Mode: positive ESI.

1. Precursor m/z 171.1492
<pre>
72.0447|59 = C3H6NO+
83.0856|17 = C6H11+
89.0710|95 = C3H9N2O+
100.1121|47 = C6H14N+
116.9719|39
130.9664|5
139.9878|9
148.9771|16
171.1494|100 = C9H19N2O+ (precursor)
</pre>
[M+H]+ of C9H18N2O; best candidate, uncertain: 3-Cyclohexyl-1,1-dimethylurea, CN(C)C(=O)NC1CCCCC1. Confidence 0.56. Elutes at 509 s.
Ranked candidates for C9H18N2O [M+H]+: 56% 3-Cyclohexyl-1,1-dimethylurea, CN(C)C(=O)NC1CCCCC1; 44% something else

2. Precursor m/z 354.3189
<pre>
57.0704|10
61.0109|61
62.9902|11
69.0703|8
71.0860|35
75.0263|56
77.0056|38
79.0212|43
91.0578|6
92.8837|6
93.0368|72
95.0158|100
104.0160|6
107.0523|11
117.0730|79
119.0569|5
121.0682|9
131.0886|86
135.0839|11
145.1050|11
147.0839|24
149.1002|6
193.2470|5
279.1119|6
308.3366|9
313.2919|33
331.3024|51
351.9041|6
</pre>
By mass alone: 71.0860 C5H11+, 69.0703 C5H9+, 57.0704 C4H9+. Elutes at 517 s.

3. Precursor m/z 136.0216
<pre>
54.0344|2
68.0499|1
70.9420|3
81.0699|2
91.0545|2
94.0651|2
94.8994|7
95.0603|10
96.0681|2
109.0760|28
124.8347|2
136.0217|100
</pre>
No confident match or formula. Elutes at 531 s.

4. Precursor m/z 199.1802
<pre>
74.0967|100 = C4H12N+
83.0857|5 = C6H11+
90.9763|5
91.0539|7 = C7H7+
100.0757|37 = C5H10NO+
103.8778|5
115.9643|6
117.9594|59
135.9700|8
140.9303|4
199.1806|26 = C11H23N2O+ (precursor)
</pre>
Ion C11H23N2O+, likely [M+H]+ of C11H22N2O; structure open. Class: Organic carbonic acids and derivatives. Confidence 0.75. Elutes at 514 s.
Ranked candidates for C11H22N2O [M+H]+: 49% 3-cyclohexyl-1,1-diethylurea, CCN(CC)C(=O)NC1CCCCC1; 51% something else

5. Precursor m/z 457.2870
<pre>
57.0705|10 = C4H9+
139.9375|7
155.9126|6
289.0995|15 = C16H18O3P+
296.3113|7
345.1622|49 = C20H26O3P+
401.2235|100 = C24H34O3P+
423.9487|7
</pre>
Ion formula probably C28H42O3P+. Confidence 0.71. Elutes at 517 s.
Ranked candidates for C28H41O3P [M+H]+: 27% CC(C)(C)c1cc(C(C)(C)C)c2op(O)oc3c(C(C)(C)C)cc(C(C)(C)C)cc3c2c1; 73% something else

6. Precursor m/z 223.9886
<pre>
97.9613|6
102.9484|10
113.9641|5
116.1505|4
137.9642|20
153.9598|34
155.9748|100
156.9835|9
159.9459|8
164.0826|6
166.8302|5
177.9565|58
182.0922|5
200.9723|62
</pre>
Reads as inorganic or metal-containing ion. Confidence 0.80. Elutes at 529 s.

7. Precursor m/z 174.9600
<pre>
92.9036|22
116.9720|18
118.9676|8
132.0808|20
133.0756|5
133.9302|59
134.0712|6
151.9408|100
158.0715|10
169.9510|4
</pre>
Reads as inorganic or metal-containing ion. This scan alone may not settle the call. Confidence 0.78. Elutes at 515 s.

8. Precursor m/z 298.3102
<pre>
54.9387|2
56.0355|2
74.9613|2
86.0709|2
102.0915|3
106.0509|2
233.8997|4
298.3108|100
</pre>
Ion formula probably C19H40NO+. Elutes at 513 s.

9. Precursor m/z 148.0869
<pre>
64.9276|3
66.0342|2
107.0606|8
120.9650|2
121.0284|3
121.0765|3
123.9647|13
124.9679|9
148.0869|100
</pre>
Ion formula probably C8H10N3+. Elutes at 517 s.

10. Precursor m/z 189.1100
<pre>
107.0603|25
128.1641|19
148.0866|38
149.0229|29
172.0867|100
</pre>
By mass alone: 107.0603 C6H7N2+. Elutes at 513 s.

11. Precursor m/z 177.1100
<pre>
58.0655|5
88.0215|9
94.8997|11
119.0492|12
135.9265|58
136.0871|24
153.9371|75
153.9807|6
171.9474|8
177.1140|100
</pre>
By mass alone: 58.0655 C3H8N+. Elutes at 516 s.

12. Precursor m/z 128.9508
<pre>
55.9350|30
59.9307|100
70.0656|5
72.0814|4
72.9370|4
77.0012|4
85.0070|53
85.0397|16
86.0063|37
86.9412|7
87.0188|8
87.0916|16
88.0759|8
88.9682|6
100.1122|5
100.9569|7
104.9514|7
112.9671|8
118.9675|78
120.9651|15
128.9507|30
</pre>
Reads as inorganic or metal-containing ion. Confidence 0.80. Elutes at 523 s.

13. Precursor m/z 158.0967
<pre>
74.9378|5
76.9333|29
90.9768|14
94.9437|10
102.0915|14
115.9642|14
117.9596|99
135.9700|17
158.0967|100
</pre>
Reads as inorganic or metal-containing ion. Confidence 0.80. Elutes at 529 s.

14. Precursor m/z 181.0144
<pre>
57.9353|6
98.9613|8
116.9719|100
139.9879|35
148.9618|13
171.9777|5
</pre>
Reads as inorganic or metal-containing ion. Confidence 0.80. Elutes at 505 s.

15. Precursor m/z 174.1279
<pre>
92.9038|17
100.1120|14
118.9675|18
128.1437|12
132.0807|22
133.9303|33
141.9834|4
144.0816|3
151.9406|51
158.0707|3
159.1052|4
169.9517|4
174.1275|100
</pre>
Ion formula C12H16N+; adduct and structure open. This scan alone may not settle the call. Elutes at 526 s.

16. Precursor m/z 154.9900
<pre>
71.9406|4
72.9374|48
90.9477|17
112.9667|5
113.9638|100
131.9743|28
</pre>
Reads as inorganic or metal-containing ion. Confidence 0.80. Elutes at 508 s.

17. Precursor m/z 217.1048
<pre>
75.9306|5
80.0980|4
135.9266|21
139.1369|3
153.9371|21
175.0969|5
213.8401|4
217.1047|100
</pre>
Reads as inorganic or metal-containing ion. Confidence 0.80. Elutes at 509 s.

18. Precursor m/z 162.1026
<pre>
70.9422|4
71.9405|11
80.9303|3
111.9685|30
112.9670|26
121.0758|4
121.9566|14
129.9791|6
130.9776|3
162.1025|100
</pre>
Ion formula probably C9H12N3+. Elutes at 505 s.

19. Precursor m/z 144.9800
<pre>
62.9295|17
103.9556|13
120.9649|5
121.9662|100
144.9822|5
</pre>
Reads as inorganic or metal-containing ion. This scan alone may not settle the call. Confidence 0.78. Elutes at 506 s.

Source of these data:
Organism or sample type: Mus musculus
Instrument: Q Exactive
Preparation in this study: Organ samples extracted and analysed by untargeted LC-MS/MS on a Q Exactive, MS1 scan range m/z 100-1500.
Material: heart
Sex: female
Title: ABX 3D Mouse Plates 22-28
